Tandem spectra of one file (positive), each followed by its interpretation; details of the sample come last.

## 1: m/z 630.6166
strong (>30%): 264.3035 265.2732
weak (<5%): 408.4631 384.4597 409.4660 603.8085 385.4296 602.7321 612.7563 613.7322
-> Tentative composition C42H80NO2+. A better scan would help confirm this. Much of the strong signal is not assigned to this ion. Retention time: 62.9 min.

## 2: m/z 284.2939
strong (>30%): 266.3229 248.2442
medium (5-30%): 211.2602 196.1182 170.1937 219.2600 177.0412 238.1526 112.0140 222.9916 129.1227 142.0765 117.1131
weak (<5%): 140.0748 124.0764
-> Tentative composition C18H38NO+. Retention time: 62.9 min.

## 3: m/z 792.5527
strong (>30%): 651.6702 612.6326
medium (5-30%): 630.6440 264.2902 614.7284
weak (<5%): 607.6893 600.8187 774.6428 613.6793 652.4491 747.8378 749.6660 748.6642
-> Tentative composition C45H79NO8P+. A better scan would help confirm this. Much of the strong signal is not assigned to this ion. Retention time: 63.0 min.

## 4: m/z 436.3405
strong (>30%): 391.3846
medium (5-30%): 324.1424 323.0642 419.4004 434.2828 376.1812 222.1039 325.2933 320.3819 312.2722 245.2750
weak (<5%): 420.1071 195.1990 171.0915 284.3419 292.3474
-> Tentative composition C26H46NO4+. A better scan would help confirm this. Retention time: 63.1 min.

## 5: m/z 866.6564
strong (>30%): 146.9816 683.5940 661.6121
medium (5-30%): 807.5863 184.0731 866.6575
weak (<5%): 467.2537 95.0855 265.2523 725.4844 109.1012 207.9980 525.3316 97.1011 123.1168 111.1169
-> Neutral losses: C3H9N to 807.5863. Tentatively the lipid PC 40:1 (C48H94NO8P, [M+Na]+). A better scan would help confirm this. Retention time: 63.1 min.

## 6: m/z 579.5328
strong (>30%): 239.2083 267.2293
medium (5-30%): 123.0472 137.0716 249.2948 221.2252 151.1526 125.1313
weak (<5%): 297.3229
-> The ion is C37H71O4+. A better scan would help confirm this. Retention time: 63.2 min.

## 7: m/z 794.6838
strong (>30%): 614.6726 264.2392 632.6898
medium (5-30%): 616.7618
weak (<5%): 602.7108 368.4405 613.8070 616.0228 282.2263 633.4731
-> The ion is C48H92NO7+. A better scan would help confirm this. Retention time: 63.2 min.

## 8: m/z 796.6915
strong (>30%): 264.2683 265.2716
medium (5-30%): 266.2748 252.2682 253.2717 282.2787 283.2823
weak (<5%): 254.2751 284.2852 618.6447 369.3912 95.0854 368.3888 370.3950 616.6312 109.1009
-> Tentative composition C48H92NO7+. The selected precursor is its M+2 isotope peak. Retention time: 63.3 min.

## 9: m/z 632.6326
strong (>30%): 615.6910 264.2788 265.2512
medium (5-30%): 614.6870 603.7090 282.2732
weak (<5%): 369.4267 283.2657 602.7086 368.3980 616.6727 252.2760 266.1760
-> The ion is C42H82NO2+. A better scan would help confirm this. Much of the strong signal is not assigned to this ion. Retention time: 63.3 min.

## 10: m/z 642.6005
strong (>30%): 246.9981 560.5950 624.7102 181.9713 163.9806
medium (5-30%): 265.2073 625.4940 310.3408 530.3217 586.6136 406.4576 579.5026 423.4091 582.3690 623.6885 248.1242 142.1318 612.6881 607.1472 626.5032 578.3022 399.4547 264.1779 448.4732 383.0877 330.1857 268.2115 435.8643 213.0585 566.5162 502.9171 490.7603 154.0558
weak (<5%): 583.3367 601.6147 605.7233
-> Tentative composition C39H80NO5+. A better scan would help confirm this. Retention time: 63.3 min.

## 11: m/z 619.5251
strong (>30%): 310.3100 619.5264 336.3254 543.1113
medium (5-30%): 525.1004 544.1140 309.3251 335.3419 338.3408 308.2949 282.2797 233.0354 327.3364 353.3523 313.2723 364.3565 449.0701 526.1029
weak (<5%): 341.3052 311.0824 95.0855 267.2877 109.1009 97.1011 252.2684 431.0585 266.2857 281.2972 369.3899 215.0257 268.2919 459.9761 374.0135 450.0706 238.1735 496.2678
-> Tentative composition C37H72NaO5+. A better scan would help confirm this. Much of the strong signal is not assigned to this ion. Retention time: 63.3 min.

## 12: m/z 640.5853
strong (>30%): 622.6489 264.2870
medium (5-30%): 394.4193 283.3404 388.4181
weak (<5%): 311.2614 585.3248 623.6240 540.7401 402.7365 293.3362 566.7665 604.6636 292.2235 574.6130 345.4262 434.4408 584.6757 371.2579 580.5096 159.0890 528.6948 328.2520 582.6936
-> Tentative composition C39H78NO5+. Much of the strong signal is not assigned to this ion. Retention time: 63.3 min.

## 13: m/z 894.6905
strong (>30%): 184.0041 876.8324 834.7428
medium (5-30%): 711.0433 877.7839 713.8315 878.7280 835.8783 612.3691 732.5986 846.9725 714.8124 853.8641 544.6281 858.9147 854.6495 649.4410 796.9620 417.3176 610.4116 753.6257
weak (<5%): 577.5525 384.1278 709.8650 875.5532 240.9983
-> Tentative composition C52H97NO8P+. A better scan would help confirm this. Retention time: 63.4 min.

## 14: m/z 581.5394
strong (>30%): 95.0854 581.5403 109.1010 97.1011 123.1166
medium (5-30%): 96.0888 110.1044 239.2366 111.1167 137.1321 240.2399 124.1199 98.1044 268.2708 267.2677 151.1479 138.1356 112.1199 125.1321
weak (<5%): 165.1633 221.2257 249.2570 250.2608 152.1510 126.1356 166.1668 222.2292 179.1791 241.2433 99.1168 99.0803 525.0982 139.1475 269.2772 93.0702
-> Tentative composition C37H71O4+. The selected precursor is its M+2 isotope peak. Retention time: 63.4 min.

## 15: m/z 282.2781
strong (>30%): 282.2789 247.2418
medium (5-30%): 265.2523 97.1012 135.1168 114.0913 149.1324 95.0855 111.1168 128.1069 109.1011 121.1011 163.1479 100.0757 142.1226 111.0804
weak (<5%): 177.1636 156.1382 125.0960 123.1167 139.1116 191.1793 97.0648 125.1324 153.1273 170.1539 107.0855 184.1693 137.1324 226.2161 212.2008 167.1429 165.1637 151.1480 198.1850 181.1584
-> Neutral losses: NH3 to 265.2523, H2O + NH3 to 247.2418. Tentatively the lipid FA 18:1 amide (C18H35NO, [M+H]+). Retention time: 63.4 min.

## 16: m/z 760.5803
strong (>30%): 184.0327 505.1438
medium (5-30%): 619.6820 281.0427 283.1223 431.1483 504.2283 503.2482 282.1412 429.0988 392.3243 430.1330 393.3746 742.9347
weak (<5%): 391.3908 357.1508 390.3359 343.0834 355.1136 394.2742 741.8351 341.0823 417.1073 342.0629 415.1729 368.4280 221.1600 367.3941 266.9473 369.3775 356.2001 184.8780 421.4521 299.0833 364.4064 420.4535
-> Tentative composition C42H83NO8P+. A better scan would help confirm this. Retention time: 63.5 min.

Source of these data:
Species: Mus musculus
Mass spectrometer: LTQ Orbitrap Velos
Run details: treatment: mock (PBS); extract: MPLEx chloroform/methanol, lipid phase; strain: C57BL/6J; method: LC-MS/MS lipidomics, positive mode, C18 150 mm; material: brain cortex; time: 1 days
Title: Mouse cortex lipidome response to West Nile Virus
Tags: omics, lipidomics, WNV
Repository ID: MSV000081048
